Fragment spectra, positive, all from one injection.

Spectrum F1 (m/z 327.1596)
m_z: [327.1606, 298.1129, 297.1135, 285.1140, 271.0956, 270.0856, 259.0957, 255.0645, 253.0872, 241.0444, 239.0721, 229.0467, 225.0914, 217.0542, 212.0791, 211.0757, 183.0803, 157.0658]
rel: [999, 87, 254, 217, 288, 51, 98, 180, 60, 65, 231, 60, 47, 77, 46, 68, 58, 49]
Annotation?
The ion is C20H23O4+. This scan alone may not settle the call. RT = 376 s

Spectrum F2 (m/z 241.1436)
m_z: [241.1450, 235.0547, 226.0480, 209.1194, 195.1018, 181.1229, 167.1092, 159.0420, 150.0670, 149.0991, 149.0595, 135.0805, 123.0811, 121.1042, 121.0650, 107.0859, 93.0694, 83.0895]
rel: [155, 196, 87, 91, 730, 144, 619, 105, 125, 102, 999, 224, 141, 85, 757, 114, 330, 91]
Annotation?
Ion C13H21O4+, likely [M+H]+ of C13H20O4; structure open. RT = 348 s.
Annotated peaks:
  93.0694 C7H9+
  107.0859 C8H11+
  121.0650 C8H9O+
  123.0811 C8H11O+
  135.0805 C9H11O+
  150.0670 C9H10O2+•
  181.1229 C11H17O2+ (loss of C2H4O2)
  195.1018 C11H15O3+ (loss of C2H6O)
  241.1450 C13H21O4+ precursor

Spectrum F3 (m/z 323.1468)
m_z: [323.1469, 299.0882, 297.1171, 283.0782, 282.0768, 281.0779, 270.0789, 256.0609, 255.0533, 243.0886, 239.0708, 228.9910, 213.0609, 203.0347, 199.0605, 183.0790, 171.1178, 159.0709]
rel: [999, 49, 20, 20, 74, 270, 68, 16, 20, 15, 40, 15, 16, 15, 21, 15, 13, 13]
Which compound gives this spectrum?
Best ion formula, uncertain: C15H24NaO6+. May be an in-source fragment. RT = 365 s

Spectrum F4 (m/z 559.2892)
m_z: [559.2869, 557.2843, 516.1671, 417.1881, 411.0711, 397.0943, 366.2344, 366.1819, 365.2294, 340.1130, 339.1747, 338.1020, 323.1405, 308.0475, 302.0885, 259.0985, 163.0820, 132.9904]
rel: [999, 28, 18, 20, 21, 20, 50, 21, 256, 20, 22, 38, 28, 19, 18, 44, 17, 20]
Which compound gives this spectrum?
Best ion formula, uncertain: C29H44NaO9+. This scan alone may not settle the call. RT = 379 s.
Possible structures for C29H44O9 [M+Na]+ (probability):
  CCC(C)C(=O)OC1CCC2(CO2)C2(COC(C)=O)C(OC(C)=O)CC(C)C(C)(C3CC4CCOC4O3)C12: 10%
  Ajubractin C, CCC(C)C(=O)OC1CCC2C(C)(C3CC4CCOC4O3)C(C)CC(OC(C)=O)C2(COC(C)=O)C12CO2: 7%
  none of these: 83%
Annotated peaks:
  365.2294 C19H34NaO5+
  417.1881 C21H30NaO7+

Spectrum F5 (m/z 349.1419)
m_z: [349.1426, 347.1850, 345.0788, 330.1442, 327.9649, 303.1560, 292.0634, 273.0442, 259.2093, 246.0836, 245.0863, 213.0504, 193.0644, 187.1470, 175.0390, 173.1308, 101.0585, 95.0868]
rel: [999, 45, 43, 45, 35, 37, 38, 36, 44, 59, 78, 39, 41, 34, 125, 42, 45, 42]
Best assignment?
The ion is C20H22NaO4+. This ion alone may not settle the call. RT = 353 s

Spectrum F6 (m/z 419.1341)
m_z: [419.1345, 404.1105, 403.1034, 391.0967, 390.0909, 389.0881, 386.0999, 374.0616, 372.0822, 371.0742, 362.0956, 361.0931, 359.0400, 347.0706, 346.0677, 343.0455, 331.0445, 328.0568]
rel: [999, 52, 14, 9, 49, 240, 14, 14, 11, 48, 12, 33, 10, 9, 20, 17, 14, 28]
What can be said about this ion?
[M+H]+ of C21H22O9; a weak lead is 7-Hydroxy-3,3',4',5,6,8-hexamethoxyflavone, COc1ccc(-c2oc3c(OC)c(O)c(OC)c(OC)c3c(=O)c2OC)cc1OC or something close to it. Likely class: Flavonoids. RT = 376 s.
Possible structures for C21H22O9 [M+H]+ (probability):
  COc1ccc(-c2oc3c(OC)c(OC)c(OC)c(O)c3c(=O)c2OC)cc1OC: 30%
  Natsudaidain, COc1ccc(-c2oc3c(OC)c(OC)c(OC)c(OC)c3c(=O)c2O)cc1OC: 7%
  7-Hydroxy-3,3',4',5,6,8-hexamethoxyflavone, COc1ccc(-c2oc3c(OC)c(O)c(OC)c(OC)c3c(=O)c2OC)cc1OC: 5%
  Gardenin A, COc1cc(-c2cc(=O)c3c(O)c(OC)c(OC)c(OC)c3o2)cc(OC)c1OC: 3%
  none of these: 55%
Annotated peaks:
  328.0568 C17H12O7+•
  331.0445 C16H11O8+ (loss of C5H12O)
  361.0931 C18H17O8+ (loss of C3H6O)
  389.0881 C19H17O9+ (loss of C2H6)
  403.1034 C20H19O9+ (loss of CH4)
  404.1105 C20H20O9+•
  419.1345 C21H23O9+ precursor

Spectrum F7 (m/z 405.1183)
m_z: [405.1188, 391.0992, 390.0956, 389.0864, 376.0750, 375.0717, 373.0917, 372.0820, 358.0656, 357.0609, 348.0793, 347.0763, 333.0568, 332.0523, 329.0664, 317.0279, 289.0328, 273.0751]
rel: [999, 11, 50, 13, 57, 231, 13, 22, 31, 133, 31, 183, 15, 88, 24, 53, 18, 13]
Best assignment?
[M+H]+ of C20H20O9; a weak lead is 5,7-Dihydroxy-3,6,8,3',4'-pentamethoxyflavone, COc1ccc(-c2oc3c(OC)c(O)c(OC)c(O)c3c(=O)c2OC)cc1OC or something close to it. Likely class: Flavonoids. RT = 355 s.
Possible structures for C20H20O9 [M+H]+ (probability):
  COc1ccc(-c2oc3c(OC)c(OC)c(O)c(O)c3c(=O)c2OC)cc1OC: 16%
  5,7-Dihydroxy-3,6,8,3',4'-pentamethoxyflavone, COc1ccc(-c2oc3c(OC)c(O)c(OC)c(O)c3c(=O)c2OC)cc1OC: 11%
  3,5-dihydroxy-6,7,8,3',4'-pentamethoxyflavone, COc1ccc(-c2oc3c(OC)c(OC)c(OC)c(O)c3c(=O)c2O)cc1OC: 4%
  none of these: 69%
Annotated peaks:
  273.0751 C15H13O5+
  329.0664 C17H13O7+ (loss of C3H8O2)
  332.0523 C16H12O8+•
  347.0763 C17H15O8+ (loss of C3H6O)
  357.0609 C18H13O8+ (loss of C2H8O)
  373.0917 C19H17O8+ (loss of CH4O)
  375.0717 C18H15O9+ (loss of C2H6)
  389.0864 C19H17O9+ (loss of CH4)
  390.0956 C19H18O9+•
  405.1188 C20H21O9+ precursor

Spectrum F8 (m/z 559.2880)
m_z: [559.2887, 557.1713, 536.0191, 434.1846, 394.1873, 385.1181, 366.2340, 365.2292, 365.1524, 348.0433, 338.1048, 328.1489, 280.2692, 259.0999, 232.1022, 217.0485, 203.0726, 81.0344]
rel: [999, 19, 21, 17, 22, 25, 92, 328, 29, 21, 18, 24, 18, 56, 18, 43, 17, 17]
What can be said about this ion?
Best ion formula, uncertain: C29H44NaO9+. This scan alone may not settle the call. RT = 380 s.
Possible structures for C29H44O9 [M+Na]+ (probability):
  CCC(C)C(=O)OC1CCC2(CO2)C2(COC(C)=O)C(OC(C)=O)CC(C)C(C)(C3CC4CCOC4O3)C12: 10%
  Ajubractin C, CCC(C)C(=O)OC1CCC2C(C)(C3CC4CCOC4O3)C(C)CC(OC(C)=O)C2(COC(C)=O)C12CO2: 7%
  none of these: 83%
Annotated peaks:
  81.0344 C5H5O+
  365.2292 C19H34NaO5+
  559.2887 C29H44NaO9+ precursor

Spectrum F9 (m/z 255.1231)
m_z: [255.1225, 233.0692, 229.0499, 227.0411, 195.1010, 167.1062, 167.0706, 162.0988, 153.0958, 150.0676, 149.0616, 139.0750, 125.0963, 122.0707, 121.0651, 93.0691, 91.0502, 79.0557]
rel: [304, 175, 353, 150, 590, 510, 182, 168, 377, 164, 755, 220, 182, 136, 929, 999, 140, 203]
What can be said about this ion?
Best ion formula, uncertain: C13H19O5+. RT = 351 s.
Possible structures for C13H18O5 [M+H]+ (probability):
  CCOC(=O)C=CCC1(C(=O)OC)CCCC1=O: 5%
  CCOC(=O)C12CCC=C1OC(C(=O)OC)C2C: 4%
  ethyl 4-acetyloxy-8-oxobicyclo[3.2.1]octane-1-carboxylate, CCOC(=O)C12CCC(OC(C)=O)C(CC1)C2=O: 4%
  none of these: 87%
Annotated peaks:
  93.0691 C7H9+
  121.0651 C8H9O+
  125.0963 C8H13O+
  139.0750 C8H11O2+
  167.0706 C9H11O3+ (loss of C4H8O2)
  167.1062 C10H15O2+ (loss of C3H4O3)
  195.1010 C11H15O3+ (loss of C2H4O2)
  255.1225 C13H19O5+ precursor

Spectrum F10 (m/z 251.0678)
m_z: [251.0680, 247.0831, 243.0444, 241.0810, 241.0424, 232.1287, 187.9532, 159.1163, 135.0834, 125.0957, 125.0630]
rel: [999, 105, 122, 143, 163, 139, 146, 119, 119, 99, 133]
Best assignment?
The ion is C14H12NaO3+. This ion alone may not settle the call. RT = 376 s

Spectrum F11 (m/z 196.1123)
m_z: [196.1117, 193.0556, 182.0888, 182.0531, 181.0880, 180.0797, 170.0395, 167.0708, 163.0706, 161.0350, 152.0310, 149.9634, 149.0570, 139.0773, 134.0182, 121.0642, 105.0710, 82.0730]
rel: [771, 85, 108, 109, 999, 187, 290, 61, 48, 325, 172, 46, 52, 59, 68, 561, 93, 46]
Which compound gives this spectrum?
Best ion formula, uncertain: C14H14N+. This scan alone may not settle the call. RT = 347 s

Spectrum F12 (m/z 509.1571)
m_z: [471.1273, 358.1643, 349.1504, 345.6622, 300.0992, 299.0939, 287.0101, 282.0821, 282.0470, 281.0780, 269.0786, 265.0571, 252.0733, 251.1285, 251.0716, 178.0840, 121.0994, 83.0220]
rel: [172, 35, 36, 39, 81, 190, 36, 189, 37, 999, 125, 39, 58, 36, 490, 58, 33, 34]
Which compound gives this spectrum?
Ion C29H26NaO7+, likely [M+Na]+ of C29H26O7; structure open. This scan alone may not settle the call. RT = 369 s.
Annotated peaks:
  269.0786 C14H14NaO4+
  281.0780 C15H14NaO4+

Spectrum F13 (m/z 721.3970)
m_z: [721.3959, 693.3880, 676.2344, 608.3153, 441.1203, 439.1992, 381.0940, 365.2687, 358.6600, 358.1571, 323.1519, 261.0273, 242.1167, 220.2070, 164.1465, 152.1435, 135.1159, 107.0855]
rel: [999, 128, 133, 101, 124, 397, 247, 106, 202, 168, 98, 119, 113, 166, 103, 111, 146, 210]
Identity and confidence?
Best ion formula, uncertain: C43H53N4O6+. RT = 350 s.
Annotated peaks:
  107.0855 C8H11+
  135.1159 C10H15+
  152.1435 C10H18N+
  220.2070 C15H26N+
  242.1167 C15H16NO2+
  261.0273 C12H7NO6+•
  323.1519 C20H21NO3+•
  358.1571 C24H22O3+•
  441.1203 C24H17N4O5+
  608.3153 C42H42NO3+
  721.3959 C43H53N4O6+ precursor

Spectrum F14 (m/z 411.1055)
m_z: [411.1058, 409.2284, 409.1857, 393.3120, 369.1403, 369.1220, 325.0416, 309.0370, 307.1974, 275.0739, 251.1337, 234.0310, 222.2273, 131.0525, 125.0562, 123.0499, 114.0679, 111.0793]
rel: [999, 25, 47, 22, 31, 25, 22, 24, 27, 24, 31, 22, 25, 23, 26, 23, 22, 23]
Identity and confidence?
Best ion formula, uncertain: C20H20NaO8+. This scan alone may not settle the call. RT = 353 s

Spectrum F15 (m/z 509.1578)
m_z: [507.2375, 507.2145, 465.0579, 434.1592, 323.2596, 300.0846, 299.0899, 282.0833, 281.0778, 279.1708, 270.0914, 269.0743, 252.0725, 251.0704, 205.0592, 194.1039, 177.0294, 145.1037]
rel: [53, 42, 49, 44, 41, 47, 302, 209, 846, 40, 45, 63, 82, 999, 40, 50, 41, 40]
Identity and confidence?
Ion C29H26NaO7+, likely [M+Na]+ of C29H26O7; structure open. This scan alone may not settle the call. RT = 379 s.
Annotated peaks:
  251.0704 C16H11O3+
  281.0778 C15H14NaO4+
  299.0899 C15H16NaO5+

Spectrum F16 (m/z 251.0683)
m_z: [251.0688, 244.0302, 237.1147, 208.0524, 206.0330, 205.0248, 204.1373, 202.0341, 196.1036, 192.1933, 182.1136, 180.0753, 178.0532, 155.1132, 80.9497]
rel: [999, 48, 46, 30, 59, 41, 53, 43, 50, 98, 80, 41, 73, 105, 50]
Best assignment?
The ion is C14H12NaO3+. This ion alone may not settle the call. RT = 379 s

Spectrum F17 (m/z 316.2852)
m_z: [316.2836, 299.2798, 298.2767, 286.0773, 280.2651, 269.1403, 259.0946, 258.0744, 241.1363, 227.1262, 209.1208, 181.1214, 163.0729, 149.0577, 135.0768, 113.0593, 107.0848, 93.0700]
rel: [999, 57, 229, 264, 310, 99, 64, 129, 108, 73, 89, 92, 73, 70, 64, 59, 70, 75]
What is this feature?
Best ion formula, uncertain: C18H38NO3+. RT = 356 s

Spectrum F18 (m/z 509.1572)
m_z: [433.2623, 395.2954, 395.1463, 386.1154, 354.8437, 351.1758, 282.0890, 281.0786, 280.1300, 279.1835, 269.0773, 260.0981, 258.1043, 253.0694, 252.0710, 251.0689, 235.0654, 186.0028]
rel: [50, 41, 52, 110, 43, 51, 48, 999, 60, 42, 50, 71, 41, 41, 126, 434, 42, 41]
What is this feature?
Ion C29H26NaO7+, likely [M+Na]+ of C29H26O7; structure open. This scan alone may not settle the call. RT = 356 s.
Annotated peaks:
  251.0689 C14H12NaO3+
  281.0786 C15H14NaO4+
  351.1758 C26H23O+
  386.1154 C24H18O5+•

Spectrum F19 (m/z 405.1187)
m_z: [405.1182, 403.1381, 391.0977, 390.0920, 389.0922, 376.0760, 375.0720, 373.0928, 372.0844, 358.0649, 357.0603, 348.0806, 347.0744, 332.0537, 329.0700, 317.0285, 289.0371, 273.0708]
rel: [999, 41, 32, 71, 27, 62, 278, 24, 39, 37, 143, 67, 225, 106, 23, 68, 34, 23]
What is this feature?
Ion C20H21O9+, likely [M+H]+ of C20H20O9; structure open. Likely class: Flavonoids. This scan alone may not settle the call. RT = 356 s.
Possible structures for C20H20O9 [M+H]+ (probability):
  3,5-dihydroxy-6,7,8,3',4'-pentamethoxyflavone, COc1ccc(-c2oc3c(OC)c(OC)c(OC)c(O)c3c(=O)c2O)cc1OC: 12%
  5,4'-Dihydroxy-3,6,7,8,3'-pentamethoxyflavone, COc1cc(-c2oc3c(OC)c(OC)c(OC)c(O)c3c(=O)c2OC)ccc1O: 5%
  COc1ccc(-c2oc3c(OC)c(OC)c(O)c(O)c3c(=O)c2OC)cc1OC: 4%
  5,3'-dihydroxy-3,6,7,8,4'-pentamethoxyflavone, COc1ccc(-c2oc3c(OC)c(OC)c(OC)c(O)c3c(=O)c2OC)cc1O: 3%
  COc1cc(-c2oc3c(OC)c(OC)c(O)c(OC)c3c(=O)c2OC)ccc1O: 3%
  none of these: 73%
Annotated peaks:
  317.0285 C15H9O8+ (loss of C5H12O)
  332.0537 C16H12O8+•
  357.0603 C18H13O8+ (loss of C2H8O)
  372.0844 C19H16O8+•
  373.0928 C19H17O8+ (loss of CH4O)
  375.0720 C18H15O9+ (loss of C2H6)
  405.1182 C20H21O9+ precursor

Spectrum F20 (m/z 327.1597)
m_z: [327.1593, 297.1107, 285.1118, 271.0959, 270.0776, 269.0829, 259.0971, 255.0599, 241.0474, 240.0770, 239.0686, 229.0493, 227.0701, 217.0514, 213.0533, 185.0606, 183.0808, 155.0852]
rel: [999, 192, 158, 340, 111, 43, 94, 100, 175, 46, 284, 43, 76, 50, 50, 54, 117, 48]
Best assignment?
Ion C20H23O4+, likely [M+H]+ of C20H22O4; structure open. RT = 375 s

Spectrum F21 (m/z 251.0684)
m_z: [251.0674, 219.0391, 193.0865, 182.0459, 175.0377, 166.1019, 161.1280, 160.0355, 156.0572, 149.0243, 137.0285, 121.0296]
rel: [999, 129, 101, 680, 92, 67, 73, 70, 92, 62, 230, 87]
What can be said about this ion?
The ion is C14H12NaO3+. This ion alone may not settle the call. RT = 346 s

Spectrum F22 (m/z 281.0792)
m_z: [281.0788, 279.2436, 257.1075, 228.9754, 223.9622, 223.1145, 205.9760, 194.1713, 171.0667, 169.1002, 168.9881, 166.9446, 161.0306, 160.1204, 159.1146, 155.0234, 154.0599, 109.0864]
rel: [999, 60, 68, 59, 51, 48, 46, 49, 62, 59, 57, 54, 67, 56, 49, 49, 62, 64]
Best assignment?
Best ion formula, uncertain: C15H14NaO4+. This scan alone may not settle the call. RT = 378 s

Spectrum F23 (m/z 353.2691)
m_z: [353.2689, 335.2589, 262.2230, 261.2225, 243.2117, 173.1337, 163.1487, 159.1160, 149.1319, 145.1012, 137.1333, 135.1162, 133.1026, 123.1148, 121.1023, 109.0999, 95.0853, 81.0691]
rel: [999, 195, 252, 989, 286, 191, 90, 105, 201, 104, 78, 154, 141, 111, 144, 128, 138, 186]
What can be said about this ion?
The ion is C21H37O4+. RT = 370 s

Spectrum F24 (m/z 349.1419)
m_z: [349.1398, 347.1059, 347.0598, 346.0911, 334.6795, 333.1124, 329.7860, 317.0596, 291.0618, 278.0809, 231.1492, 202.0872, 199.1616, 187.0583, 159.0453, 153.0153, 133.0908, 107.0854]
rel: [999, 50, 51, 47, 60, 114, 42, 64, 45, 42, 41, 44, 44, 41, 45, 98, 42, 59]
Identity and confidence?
Best ion formula, uncertain: C20H22NaO4+. This ion alone may not settle the call. RT = 368 s

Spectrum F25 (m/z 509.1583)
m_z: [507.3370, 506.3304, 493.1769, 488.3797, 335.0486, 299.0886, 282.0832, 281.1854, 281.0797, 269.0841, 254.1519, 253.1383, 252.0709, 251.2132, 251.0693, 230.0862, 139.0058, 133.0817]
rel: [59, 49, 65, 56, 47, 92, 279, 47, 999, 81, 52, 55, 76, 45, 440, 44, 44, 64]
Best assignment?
The ion is C29H26NaO7+. This scan alone may not settle the call. RT = 366 s

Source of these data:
Organism or sample type: Citrus sinensis
MS platform: maXis 4G
Preparation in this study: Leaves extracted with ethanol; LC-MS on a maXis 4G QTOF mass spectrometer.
Method: maXis 4G LC-MS
Extract: ethanol
Material: leaf
Study: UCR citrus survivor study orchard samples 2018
